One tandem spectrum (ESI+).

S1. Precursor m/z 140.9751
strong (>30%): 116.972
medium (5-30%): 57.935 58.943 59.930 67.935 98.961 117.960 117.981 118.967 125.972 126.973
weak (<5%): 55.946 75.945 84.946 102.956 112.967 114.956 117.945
Reads as inorganic or metal-containing ion. Confidence 0.80. RT = 1394 s

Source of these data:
Species: Camellia sinensis with Eurotium cristatum
Medium: 17% initial moisture
Setting: 25 C fermentation temperature
Dataset: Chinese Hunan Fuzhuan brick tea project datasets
